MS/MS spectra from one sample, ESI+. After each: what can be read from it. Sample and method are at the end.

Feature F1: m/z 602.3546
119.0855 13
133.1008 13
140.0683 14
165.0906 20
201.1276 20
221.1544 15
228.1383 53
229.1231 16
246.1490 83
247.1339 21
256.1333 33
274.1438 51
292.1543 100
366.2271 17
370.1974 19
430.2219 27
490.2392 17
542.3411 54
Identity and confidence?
Low-mass fragments fit 133.1008 C10H13+, 119.0855 C9H11+. No confident formula. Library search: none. Retention 7.7 min.

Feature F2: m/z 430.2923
109.0643 6 C7H9O+
181.0496 15 C9H9O4+
181.0640 4 C13H9O+
235.9257 4
279.1534 4
318.1685 13 C16H25NNaO4+
416.9511 4
421.0924 4
430.2928 100 C24H41NNaO4+ (precursor)
Annotation?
C24H41NNaO4+; most likely C24H41NO4 as [M+Na]+. No structure assigned. This ion alone may not settle the call. (p = 0.88). Retention 7.7 min.

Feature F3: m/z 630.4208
187.0757 10 C12H11O2+
189.0907 7 C12H13O2+
205.0858 20 C12H13O3+
215.0700 5 C13H11O3+
223.0966 7 C12H15O4+
233.0810 19 C13H13O4+
251.0916 51 C13H15O5+
269.1021 100 C13H17O6+
Annotation?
Ion formula probably C33H60NO10+. This ion alone may not settle the call. (p = 0.69). Retention 7.8 min.

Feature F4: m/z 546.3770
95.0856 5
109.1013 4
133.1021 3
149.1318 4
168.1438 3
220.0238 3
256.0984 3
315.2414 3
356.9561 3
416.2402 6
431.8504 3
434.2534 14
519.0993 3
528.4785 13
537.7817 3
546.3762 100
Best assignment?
Low-mass fragments fit 149.1318 C11H17+, 133.1021 C10H13+, 109.1013 C8H13+, 95.0856 C7H11+. No confident formula. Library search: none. Retention 8.0 min.

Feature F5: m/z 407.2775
86.9081 2
109.1016 2 C8H13+
183.0264 16 C6H8NaO5+
295.1515 56 C14H24NaO5+
323.0918 3
407.2770 100 C22H40NaO5+ (precursor)
What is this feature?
C22H40NaO5+; most likely C22H40O5 as [M+Na]+. No structure assigned. (p = 0.88). Retention 8.0 min.
Possible structures for C22H40O5 [M+Na]+ (probability): 0.18 bis(2-ethylhexyl) oxolane-2,5-dicarboxylate, CCCCC(CC)COC(=O)C1CCC(C(=O)OCC(CC)CCCC)O1 | 0.82 not listed

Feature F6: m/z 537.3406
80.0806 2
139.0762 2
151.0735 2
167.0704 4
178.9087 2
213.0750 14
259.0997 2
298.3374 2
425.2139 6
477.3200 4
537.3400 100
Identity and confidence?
Losses from the precursor: C2H4O2 to 477.3200. Low-mass fragments fit 139.0762 C8H11O2+. Formula candidates: C28H50NaO8+, score 0.22. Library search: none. Retention 8.1 min.

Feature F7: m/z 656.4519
83.0492 5 C5H7O+
140.0682 8
163.1119 7 C11H15O+
219.1745 100 C15H23O+
527.3004 6 C31H43O7+
583.3616 13 C35H51O7+
639.4253 53 C39H59O7+
What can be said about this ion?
[M+NH4]+ of C39H58O7; best candidate, uncertain: CC(C)(C)c1cc(CCC(=O)OCC2(COC(=O)CCc3cc(C(C)(C)C)c(O)c(C(C)(C)C)c3)COC2)cc(C(C)(C)C)c1O. (p = 0.61). Retention 8.2 min.
Possible structures for C39H58O7 [M+NH4]+ (probability): 0.61 CC(C)(C)c1cc(CCC(=O)OCC2(COC(=O)CCc3cc(C(C)(C)C)c(O)c(C(C)(C)C)c3)COC2)cc(C(C)(C)C)c1O | 0.39 not listed

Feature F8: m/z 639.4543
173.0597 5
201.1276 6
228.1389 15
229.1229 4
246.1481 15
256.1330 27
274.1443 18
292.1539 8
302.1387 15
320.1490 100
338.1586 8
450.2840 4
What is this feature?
Formula candidates: C35H63N2O8+, score 0.08. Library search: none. Retention 8.2 min.

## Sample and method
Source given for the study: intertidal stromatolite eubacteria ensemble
Acquired on: Q Exactive
Preparation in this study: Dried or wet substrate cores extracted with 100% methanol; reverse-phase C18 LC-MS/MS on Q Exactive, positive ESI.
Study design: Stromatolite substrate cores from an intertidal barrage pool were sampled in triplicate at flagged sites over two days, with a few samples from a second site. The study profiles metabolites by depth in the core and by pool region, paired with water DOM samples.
Extract: methanol (100%)
Method: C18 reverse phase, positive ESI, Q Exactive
Material: stromatolite substrate core
Time: day 2
Core depth: 0-1cm
Setting: Middle of pool
Title: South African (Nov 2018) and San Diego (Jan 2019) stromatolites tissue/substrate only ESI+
